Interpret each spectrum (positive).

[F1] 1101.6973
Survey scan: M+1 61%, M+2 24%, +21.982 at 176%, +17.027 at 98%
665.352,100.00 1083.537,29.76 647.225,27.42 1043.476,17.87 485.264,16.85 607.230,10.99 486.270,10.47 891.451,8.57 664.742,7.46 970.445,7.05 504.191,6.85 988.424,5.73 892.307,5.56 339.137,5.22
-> [M+H]+ of C60H92N8O11; a weak lead is Aureobasidin A, CCC(C)C1NC(=O)C2CCCN2C(=O)C(Cc2ccccc2)N(C)C(=O)C(Cc2ccccc2)NC(=O)C(C(C)C)N(C)C(=O)C(C(C)CC)OC(=O)C(C(C)(C)O)N(C)C(=O)C(CC(C)C)NC(=O)C(C(C)C)N(C)C1=O or something close to it. A better scan would help confirm this. tR 2533 s. Collision energy 35.
Structure candidates for C60H92N8O11 [M+H]+, most likely first: Aureobasidin A, CCC(C)C1NC(=O)C2CCCN2C(=O)C(Cc2ccccc2)N(C)C(=O)C(Cc2ccccc2)NC(=O)C(C(C)C)N(C)C(=O)C(C(C)CC)OC(=O)C(C(C)(C)O)N(C)C(=O)C(CC(C)C)NC(=O)C(C(C)C)N(C)C1=O, p=52% | CCC(C)C1OC(=O)C(C(C)(C)O)N(C)C(=O)C(CC(C)C)NC(=O)C(C(C)C)N(C)C(=O)C(CC(C)C)NC(=O)C2CCCN2C(=O)C(Cc2ccccc2)N(C)C(=O)C(Cc2ccccc2)NC(=O)C(C(C)C)N(C)C1=O, p=4% | none of these, p=44%

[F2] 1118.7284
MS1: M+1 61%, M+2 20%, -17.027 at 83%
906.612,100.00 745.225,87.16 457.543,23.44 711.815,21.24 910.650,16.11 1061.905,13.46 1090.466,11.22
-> Tentative composition C60H96N9O11+. This ion alone may not settle the call. Some main peaks are unassigned, so the spectrum may be mixed. tR 2535 s. Collision energy 35.

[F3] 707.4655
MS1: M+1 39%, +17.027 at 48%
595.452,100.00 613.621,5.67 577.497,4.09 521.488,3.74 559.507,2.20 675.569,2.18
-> Tentative composition C38H69NaO8P+. This ion alone may not settle the call. tR 2537 s. Collision energy 35.

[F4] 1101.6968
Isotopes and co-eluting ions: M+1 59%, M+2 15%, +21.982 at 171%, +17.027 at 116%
665.240,100.00[C33H37N4O11+] 647.331,27.86 1083.543,27.15 1043.497,19.46 485.309,19.27 607.236,11.22 486.348,7.29 892.324,6.30 970.398,4.92 632.200,4.85[C31H30N5O10+] 339.252,4.75 891.411,4.64 834.300,4.37 988.424,3.67
-> [M+H]+ of C60H92N8O11; a weak lead is Aureobasidin A, CCC(C)C1NC(=O)C2CCCN2C(=O)C(Cc2ccccc2)N(C)C(=O)C(Cc2ccccc2)NC(=O)C(C(C)C)N(C)C(=O)C(C(C)CC)OC(=O)C(C(C)(C)O)N(C)C(=O)C(CC(C)C)NC(=O)C(C(C)C)N(C)C1=O or something close to it. A better scan would help confirm this. tR 2537 s. Collision energy 35.
Structure candidates for C60H92N8O11 [M+H]+, most likely first: Aureobasidin A, CCC(C)C1NC(=O)C2CCCN2C(=O)C(Cc2ccccc2)N(C)C(=O)C(Cc2ccccc2)NC(=O)C(C(C)C)N(C)C(=O)C(C(C)CC)OC(=O)C(C(C)(C)O)N(C)C(=O)C(CC(C)C)NC(=O)C(C(C)C)N(C)C1=O, p=52% | CCC(C)C1OC(=O)C(C(C)(C)O)N(C)C(=O)C(CC(C)C)NC(=O)C(C(C)C)N(C)C(=O)C(CC(C)C)NC(=O)C2CCCN2C(=O)C(Cc2ccccc2)N(C)C(=O)C(Cc2ccccc2)NC(=O)C(C(C)C)N(C)C1=O, p=4% | none of these, p=44%

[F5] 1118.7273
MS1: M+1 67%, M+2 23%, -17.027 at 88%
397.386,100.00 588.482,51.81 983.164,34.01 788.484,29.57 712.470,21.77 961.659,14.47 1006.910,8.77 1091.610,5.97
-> Tentative composition C60H96N9O11+. This ion alone may not settle the call. tR 2538 s. Collision energy 35.

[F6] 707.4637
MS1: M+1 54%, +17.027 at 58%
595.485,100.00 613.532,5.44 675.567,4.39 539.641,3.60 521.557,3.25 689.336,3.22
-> A weak lead: PA 35:3, C38H69O8P, [M+Na]+. This ion alone may not settle the call. tR 2539 s. Collision energy 35.

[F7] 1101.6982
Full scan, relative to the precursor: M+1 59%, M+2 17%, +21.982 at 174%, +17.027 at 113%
665.329,100.00 647.275,31.08 1083.624,28.96 485.264,17.98 1043.271,15.92 891.457,10.39[C45H63N8O11+] 607.190,9.20 486.257,8.99 339.261,6.57 892.431,6.49 970.551,4.87[C54H76N5O11+] 504.274,4.83 988.413,4.69 632.356,3.70
-> [M+H]+ of C60H92N8O11; a weak lead is Aureobasidin A, CCC(C)C1NC(=O)C2CCCN2C(=O)C(Cc2ccccc2)N(C)C(=O)C(Cc2ccccc2)NC(=O)C(C(C)C)N(C)C(=O)C(C(C)CC)OC(=O)C(C(C)(C)O)N(C)C(=O)C(CC(C)C)NC(=O)C(C(C)C)N(C)C1=O or something close to it. A better scan would help confirm this. tR 2539 s. Collision energy 35.
Structure candidates for C60H92N8O11 [M+H]+, most likely first: Aureobasidin A, CCC(C)C1NC(=O)C2CCCN2C(=O)C(Cc2ccccc2)N(C)C(=O)C(Cc2ccccc2)NC(=O)C(C(C)C)N(C)C(=O)C(C(C)CC)OC(=O)C(C(C)(C)O)N(C)C(=O)C(CC(C)C)NC(=O)C(C(C)C)N(C)C1=O, p=52% | CCC(C)C1OC(=O)C(C(C)(C)O)N(C)C(=O)C(CC(C)C)NC(=O)C(C(C)C)N(C)C(=O)C(CC(C)C)NC(=O)C2CCCN2C(=O)C(Cc2ccccc2)N(C)C(=O)C(Cc2ccccc2)NC(=O)C(C(C)C)N(C)C1=O, p=6% | CCC(C)C1NC(=O)C2CCCN2C(=O)C(Cc2ccccc2)N(C)C(=O)C(Cc2ccccc2)NC(=O)C(C(C)C)N(C)C(=O)C(C(C)CC)OC(=O)C(C(C)CO)N(C)C(=O)C(CC(C)C)NC(=O)C(C(C)C)N(C)C1=O, p=3% | CCC(C)C1NC(=O)C2CCCN2C(=O)C(Cc2ccccc2)N(C)C(=O)C(Cc2ccccc2)NC(=O)C(C(C)C)N(C)C(=O)C(C(C)CC)OC(=O)C(C(O)CC)N(C)C(=O)C(CC(C)C)NC(=O)C(C(C)C)N(C)C1=O, p=3% | none of these, p=36%

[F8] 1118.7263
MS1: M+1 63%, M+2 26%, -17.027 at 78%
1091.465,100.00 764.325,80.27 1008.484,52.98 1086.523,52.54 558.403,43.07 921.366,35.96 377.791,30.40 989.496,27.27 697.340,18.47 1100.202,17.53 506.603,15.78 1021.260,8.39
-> Tentative composition C60H96N9O11+. This ion alone may not settle the call. Some main peaks are unassigned, so the spectrum may be mixed. tR 2541 s. Collision energy 35.

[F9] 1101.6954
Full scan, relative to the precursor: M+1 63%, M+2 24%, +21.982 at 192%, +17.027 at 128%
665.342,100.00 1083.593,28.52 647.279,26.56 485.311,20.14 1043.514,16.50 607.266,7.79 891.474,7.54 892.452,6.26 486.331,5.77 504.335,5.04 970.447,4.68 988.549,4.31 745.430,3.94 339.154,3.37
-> [M+H]+ of C60H92N8O11; a weak lead is Aureobasidin A, CCC(C)C1NC(=O)C2CCCN2C(=O)C(Cc2ccccc2)N(C)C(=O)C(Cc2ccccc2)NC(=O)C(C(C)C)N(C)C(=O)C(C(C)CC)OC(=O)C(C(C)(C)O)N(C)C(=O)C(CC(C)C)NC(=O)C(C(C)C)N(C)C1=O or something close to it. tR 2541 s. Collision energy 35.
Structure candidates for C60H92N8O11 [M+H]+, most likely first: Aureobasidin A, CCC(C)C1NC(=O)C2CCCN2C(=O)C(Cc2ccccc2)N(C)C(=O)C(Cc2ccccc2)NC(=O)C(C(C)C)N(C)C(=O)C(C(C)CC)OC(=O)C(C(C)(C)O)N(C)C(=O)C(CC(C)C)NC(=O)C(C(C)C)N(C)C1=O, p=56% | none of these, p=44%

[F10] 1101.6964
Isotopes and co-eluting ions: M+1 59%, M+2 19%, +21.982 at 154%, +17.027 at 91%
665.233,100.00[C30H33N8O10+] 1083.583,28.15 647.286,26.34 1043.404,17.71 485.290,14.59 607.376,8.03 486.165,7.52 504.228,5.93 892.400,5.75 970.438,5.34 339.303,4.15 891.412,3.83 391.331,3.39 632.285,3.36
-> [M+H]+ of C60H92N8O11; a weak lead is Aureobasidin A, CCC(C)C1NC(=O)C2CCCN2C(=O)C(Cc2ccccc2)N(C)C(=O)C(Cc2ccccc2)NC(=O)C(C(C)C)N(C)C(=O)C(C(C)CC)OC(=O)C(C(C)(C)O)N(C)C(=O)C(CC(C)C)NC(=O)C(C(C)C)N(C)C1=O or something close to it. A better scan would help confirm this. tR 2542 s. Collision energy 35.
Structure candidates for C60H92N8O11 [M+H]+, most likely first: Aureobasidin A, CCC(C)C1NC(=O)C2CCCN2C(=O)C(Cc2ccccc2)N(C)C(=O)C(Cc2ccccc2)NC(=O)C(C(C)C)N(C)C(=O)C(C(C)CC)OC(=O)C(C(C)(C)O)N(C)C(=O)C(CC(C)C)NC(=O)C(C(C)C)N(C)C1=O, p=52% | CCC(C)C1OC(=O)C(C(C)(C)O)N(C)C(=O)C(CC(C)C)NC(=O)C(C(C)C)N(C)C(=O)C(CC(C)C)NC(=O)C2CCCN2C(=O)C(Cc2ccccc2)N(C)C(=O)C(Cc2ccccc2)NC(=O)C(C(C)C)N(C)C1=O, p=4% | none of these, p=44%

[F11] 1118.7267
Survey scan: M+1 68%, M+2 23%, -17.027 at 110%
992.487,100.00 1091.711,74.07[C59H95N8O11+] 833.509,73.97 763.352,53.96[C40H51N4O11+] 681.955,38.43 739.643,30.62 827.625,23.14 1060.643,19.13[C56H86N9O11+] 1100.909,11.66 330.382,9.84 666.310,8.57 777.300,7.04
-> Tentative composition C60H96N9O11+. This ion alone may not settle the call. tR 2543 s. Collision energy 35.

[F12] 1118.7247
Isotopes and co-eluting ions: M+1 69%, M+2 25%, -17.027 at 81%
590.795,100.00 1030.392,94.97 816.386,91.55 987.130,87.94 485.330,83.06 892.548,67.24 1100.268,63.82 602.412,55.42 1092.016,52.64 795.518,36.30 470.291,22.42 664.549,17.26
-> Tentative composition C60H96N9O11+. This ion alone may not settle the call. Some main peaks are unassigned, so the spectrum may be mixed. tR 2544 s. Collision energy 35.

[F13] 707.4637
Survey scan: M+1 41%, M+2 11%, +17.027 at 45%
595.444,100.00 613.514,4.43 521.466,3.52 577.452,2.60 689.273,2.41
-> A weak lead: PA 35:3, C38H69O8P, [M+Na]+. This ion alone may not settle the call. tR 2545 s. Collision energy 35.

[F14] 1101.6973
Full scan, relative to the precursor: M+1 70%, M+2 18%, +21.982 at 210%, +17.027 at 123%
665.346,100.00 1083.566,28.59 647.365,22.55 1043.497,21.34 485.290,12.81 607.311,10.42 891.467,7.48[C45H63N8O11+] 486.246,6.56 892.380,6.19 970.503,5.05 339.382,5.00 504.366,3.88 988.483,3.76 745.383,3.62
-> [M+H]+ of C60H92N8O11; a weak lead is Aureobasidin A, CCC(C)C1NC(=O)C2CCCN2C(=O)C(Cc2ccccc2)N(C)C(=O)C(Cc2ccccc2)NC(=O)C(C(C)C)N(C)C(=O)C(C(C)CC)OC(=O)C(C(C)(C)O)N(C)C(=O)C(CC(C)C)NC(=O)C(C(C)C)N(C)C1=O or something close to it. A better scan would help confirm this. tR 2545 s. Collision energy 35.
Structure candidates for C60H92N8O11 [M+H]+, most likely first: Aureobasidin A, CCC(C)C1NC(=O)C2CCCN2C(=O)C(Cc2ccccc2)N(C)C(=O)C(Cc2ccccc2)NC(=O)C(C(C)C)N(C)C(=O)C(C(C)CC)OC(=O)C(C(C)(C)O)N(C)C(=O)C(CC(C)C)NC(=O)C(C(C)C)N(C)C1=O, p=52% | CCC(C)C1OC(=O)C(C(C)(C)O)N(C)C(=O)C(CC(C)C)NC(=O)C(C(C)C)N(C)C(=O)C(CC(C)C)NC(=O)C2CCCN2C(=O)C(Cc2ccccc2)N(C)C(=O)C(Cc2ccccc2)NC(=O)C(C(C)C)N(C)C1=O, p=4% | none of these, p=44%

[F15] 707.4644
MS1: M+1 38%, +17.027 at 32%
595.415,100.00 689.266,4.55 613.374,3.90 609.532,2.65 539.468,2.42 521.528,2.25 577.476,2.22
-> A weak lead: PA 35:3, C38H69O8P, [M+Na]+. This ion alone may not settle the call. tR 2546 s. Collision energy 35.

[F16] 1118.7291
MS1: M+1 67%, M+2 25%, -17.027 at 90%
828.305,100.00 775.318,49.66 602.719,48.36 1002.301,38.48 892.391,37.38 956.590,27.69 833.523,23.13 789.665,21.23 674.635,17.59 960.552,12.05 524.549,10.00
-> Tentative composition C60H96N9O11+. This ion alone may not settle the call. Some main peaks are unassigned, so the spectrum may be mixed. tR 2546 s. Collision energy 35.

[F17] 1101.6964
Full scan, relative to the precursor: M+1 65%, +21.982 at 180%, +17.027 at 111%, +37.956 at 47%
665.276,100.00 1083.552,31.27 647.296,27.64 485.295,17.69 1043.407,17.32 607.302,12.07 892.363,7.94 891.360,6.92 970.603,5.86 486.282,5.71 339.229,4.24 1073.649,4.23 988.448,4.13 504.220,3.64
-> [M+H]+ of C60H92N8O11; a weak lead is Aureobasidin A, CCC(C)C1NC(=O)C2CCCN2C(=O)C(Cc2ccccc2)N(C)C(=O)C(Cc2ccccc2)NC(=O)C(C(C)C)N(C)C(=O)C(C(C)CC)OC(=O)C(C(C)(C)O)N(C)C(=O)C(CC(C)C)NC(=O)C(C(C)C)N(C)C1=O or something close to it. A better scan would help confirm this. tR 2547 s. Collision energy 35.
Structure candidates for C60H92N8O11 [M+H]+, most likely first: Aureobasidin A, CCC(C)C1NC(=O)C2CCCN2C(=O)C(Cc2ccccc2)N(C)C(=O)C(Cc2ccccc2)NC(=O)C(C(C)C)N(C)C(=O)C(C(C)CC)OC(=O)C(C(C)(C)O)N(C)C(=O)C(CC(C)C)NC(=O)C(C(C)C)N(C)C1=O, p=52% | CCC(C)C1OC(=O)C(C(C)(C)O)N(C)C(=O)C(CC(C)C)NC(=O)C(C(C)C)N(C)C(=O)C(CC(C)C)NC(=O)C2CCCN2C(=O)C(Cc2ccccc2)N(C)C(=O)C(Cc2ccccc2)NC(=O)C(C(C)C)N(C)C1=O, p=5% | none of these, p=43%

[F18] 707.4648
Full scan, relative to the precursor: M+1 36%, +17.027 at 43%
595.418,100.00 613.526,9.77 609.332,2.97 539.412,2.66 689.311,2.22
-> Tentative composition C38H69NaO8P+. This ion alone may not settle the call. tR 2548 s. Collision energy 35.

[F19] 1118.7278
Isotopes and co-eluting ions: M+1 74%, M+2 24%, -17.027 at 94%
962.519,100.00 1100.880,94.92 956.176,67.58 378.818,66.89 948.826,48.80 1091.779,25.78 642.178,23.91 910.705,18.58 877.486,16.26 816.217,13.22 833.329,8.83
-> Tentative composition C60H96N9O11+. This ion alone may not settle the call. Some main peaks are unassigned, so the spectrum may be mixed. tR 2549 s. Collision energy 35.

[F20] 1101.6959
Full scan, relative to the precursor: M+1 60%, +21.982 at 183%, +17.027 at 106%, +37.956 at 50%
665.329,100.00 1083.657,36.38 647.316,29.20 1043.470,20.48 485.276,19.48 607.288,12.29 891.507,8.06[C49H71N4O11+] 970.395,6.46 486.291,6.39 504.234,6.12 892.463,5.90 339.330,3.67 536.185,3.41 745.410,2.96
-> [M+H]+ of C60H92N8O11; a weak lead is Aureobasidin A, CCC(C)C1NC(=O)C2CCCN2C(=O)C(Cc2ccccc2)N(C)C(=O)C(Cc2ccccc2)NC(=O)C(C(C)C)N(C)C(=O)C(C(C)CC)OC(=O)C(C(C)(C)O)N(C)C(=O)C(CC(C)C)NC(=O)C(C(C)C)N(C)C1=O or something close to it. tR 2549 s. Collision energy 35.
Structure candidates for C60H92N8O11 [M+H]+, most likely first: Aureobasidin A, CCC(C)C1NC(=O)C2CCCN2C(=O)C(Cc2ccccc2)N(C)C(=O)C(Cc2ccccc2)NC(=O)C(C(C)C)N(C)C(=O)C(C(C)CC)OC(=O)C(C(C)(C)O)N(C)C(=O)C(CC(C)C)NC(=O)C(C(C)C)N(C)C1=O, p=56% | none of these, p=44%

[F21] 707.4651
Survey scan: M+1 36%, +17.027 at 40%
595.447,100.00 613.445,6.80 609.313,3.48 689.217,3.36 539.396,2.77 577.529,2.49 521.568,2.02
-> A weak lead: PA 35:3, C38H69O8P, [M+Na]+. This ion alone may not settle the call. tR 2550 s. Collision energy 35.

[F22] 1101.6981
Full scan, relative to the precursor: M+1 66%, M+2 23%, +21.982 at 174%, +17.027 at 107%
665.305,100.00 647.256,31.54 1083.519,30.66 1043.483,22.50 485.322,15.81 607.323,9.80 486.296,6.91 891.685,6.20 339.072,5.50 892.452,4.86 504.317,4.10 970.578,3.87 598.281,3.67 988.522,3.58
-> [M+H]+ of C60H92N8O11; a weak lead is Aureobasidin A, CCC(C)C1NC(=O)C2CCCN2C(=O)C(Cc2ccccc2)N(C)C(=O)C(Cc2ccccc2)NC(=O)C(C(C)C)N(C)C(=O)C(C(C)CC)OC(=O)C(C(C)(C)O)N(C)C(=O)C(CC(C)C)NC(=O)C(C(C)C)N(C)C1=O or something close to it. A better scan would help confirm this. tR 2551 s. Collision energy 35.
Structure candidates for C60H92N8O11 [M+H]+, most likely first: Aureobasidin A, CCC(C)C1NC(=O)C2CCCN2C(=O)C(Cc2ccccc2)N(C)C(=O)C(Cc2ccccc2)NC(=O)C(C(C)C)N(C)C(=O)C(C(C)CC)OC(=O)C(C(C)(C)O)N(C)C(=O)C(CC(C)C)NC(=O)C(C(C)C)N(C)C1=O, p=52% | CCC(C)C1OC(=O)C(C(C)(C)O)N(C)C(=O)C(CC(C)C)NC(=O)C(C(C)C)N(C)C(=O)C(CC(C)C)NC(=O)C2CCCN2C(=O)C(Cc2ccccc2)N(C)C(=O)C(Cc2ccccc2)NC(=O)C(C(C)C)N(C)C1=O, p=5% | none of these, p=43%

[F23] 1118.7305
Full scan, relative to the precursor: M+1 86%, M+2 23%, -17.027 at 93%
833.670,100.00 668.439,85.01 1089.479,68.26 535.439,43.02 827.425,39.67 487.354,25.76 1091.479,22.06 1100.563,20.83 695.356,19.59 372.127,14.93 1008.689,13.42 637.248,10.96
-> Tentative composition C60H96N9O11+. This ion alone may not settle the call. tR 2551 s. Collision energy 35.

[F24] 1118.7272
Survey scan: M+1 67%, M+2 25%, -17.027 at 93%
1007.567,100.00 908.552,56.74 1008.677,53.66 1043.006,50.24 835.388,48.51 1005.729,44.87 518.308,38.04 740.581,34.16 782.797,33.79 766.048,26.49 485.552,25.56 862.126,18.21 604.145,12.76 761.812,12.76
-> Tentative composition C60H96N9O11+. This ion alone may not settle the call. tR 2552 s. Collision energy 35.

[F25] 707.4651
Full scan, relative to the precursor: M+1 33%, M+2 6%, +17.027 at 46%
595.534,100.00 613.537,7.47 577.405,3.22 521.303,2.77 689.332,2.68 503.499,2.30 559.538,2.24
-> Tentative composition C38H69NaO8P+. This ion alone may not settle the call. Some main peaks are unassigned, so the spectrum may be mixed. tR 2552 s. Collision energy 35.

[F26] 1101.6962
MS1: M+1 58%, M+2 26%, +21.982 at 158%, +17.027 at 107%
665.245,100.00[C33H37N4O11+] 1083.536,28.64 647.252,27.61 1043.442,17.09 485.355,14.59 607.162,9.29[C29H27N4O11+] 891.417,8.40 486.346,7.92 892.507,7.55[C48H70N5O11+] 970.447,5.88 339.289,5.45 988.380,5.41 664.641,4.78 504.300,4.39
-> [M+H]+ of C60H92N8O11; a weak lead is Aureobasidin A, CCC(C)C1NC(=O)C2CCCN2C(=O)C(Cc2ccccc2)N(C)C(=O)C(Cc2ccccc2)NC(=O)C(C(C)C)N(C)C(=O)C(C(C)CC)OC(=O)C(C(C)(C)O)N(C)C(=O)C(CC(C)C)NC(=O)C(C(C)C)N(C)C1=O or something close to it. A better scan would help confirm this. tR 2553 s. Collision energy 35.
Structure candidates for C60H92N8O11 [M+H]+, most likely first: Aureobasidin A, CCC(C)C1NC(=O)C2CCCN2C(=O)C(Cc2ccccc2)N(C)C(=O)C(Cc2ccccc2)NC(=O)C(C(C)C)N(C)C(=O)C(C(C)CC)OC(=O)C(C(C)(C)O)N(C)C(=O)C(CC(C)C)NC(=O)C(C(C)C)N(C)C1=O, p=52% | CCC(C)C1OC(=O)C(C(C)(C)O)N(C)C(=O)C(CC(C)C)NC(=O)C(C(C)C)N(C)C(=O)C(CC(C)C)NC(=O)C2CCCN2C(=O)C(Cc2ccccc2)N(C)C(=O)C(Cc2ccccc2)NC(=O)C(C(C)C)N(C)C1=O, p=5% | none of these, p=43%

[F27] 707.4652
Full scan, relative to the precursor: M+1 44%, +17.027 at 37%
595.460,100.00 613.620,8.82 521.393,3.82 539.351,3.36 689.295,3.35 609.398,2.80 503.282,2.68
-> A weak lead: PA 35:3, C38H69O8P, [M+Na]+. This ion alone may not settle the call. tR 2554 s. Collision energy 35.

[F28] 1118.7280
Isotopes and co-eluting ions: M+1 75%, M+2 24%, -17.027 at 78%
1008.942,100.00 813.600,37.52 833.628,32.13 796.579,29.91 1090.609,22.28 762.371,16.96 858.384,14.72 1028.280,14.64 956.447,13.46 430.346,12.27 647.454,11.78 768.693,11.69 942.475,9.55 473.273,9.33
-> Tentative composition C60H96N9O11+. This ion alone may not settle the call. Some main peaks are unassigned, so the spectrum may be mixed. tR 2554 s. Collision energy 35.

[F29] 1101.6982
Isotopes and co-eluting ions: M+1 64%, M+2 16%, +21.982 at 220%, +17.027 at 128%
665.346,100.00 1083.609,31.23 647.273,25.85 1043.351,16.74 485.236,15.12 486.204,9.09 891.355,8.10 607.229,7.86 339.258,4.67[C14H35N4O5+] 970.444,4.65 892.466,4.34 598.410,4.30 988.469,4.03 632.290,3.42
-> [M+H]+ of C60H92N8O11; a weak lead is Aureobasidin A, CCC(C)C1NC(=O)C2CCCN2C(=O)C(Cc2ccccc2)N(C)C(=O)C(Cc2ccccc2)NC(=O)C(C(C)C)N(C)C(=O)C(C(C)CC)OC(=O)C(C(C)(C)O)N(C)C(=O)C(CC(C)C)NC(=O)C(C(C)C)N(C)C1=O or something close to it. A better scan would help confirm this. tR 2555 s. Collision energy 35.
Structure candidates for C60H92N8O11 [M+H]+, most likely first: Aureobasidin A, CCC(C)C1NC(=O)C2CCCN2C(=O)C(Cc2ccccc2)N(C)C(=O)C(Cc2ccccc2)NC(=O)C(C(C)C)N(C)C(=O)C(C(C)CC)OC(=O)C(C(C)(C)O)N(C)C(=O)C(CC(C)C)NC(=O)C(C(C)C)N(C)C1=O, p=52% | CCC(C)C1OC(=O)C(C(C)(C)O)N(C)C(=O)C(CC(C)C)NC(=O)C(C(C)C)N(C)C(=O)C(CC(C)C)NC(=O)C2CCCN2C(=O)C(Cc2ccccc2)N(C)C(=O)C(Cc2ccccc2)NC(=O)C(C(C)C)N(C)C1=O, p=5% | none of these, p=43%

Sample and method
Species named by the depositors: Brassica oleracea var. capitata
Mass spectrometer: LTQ-FT (Thermo Fisher Scientific)
This injection: cultivar: Satsuki Jouou; organism: Brassica oleracea var. capitata; tissue: leaf
Project: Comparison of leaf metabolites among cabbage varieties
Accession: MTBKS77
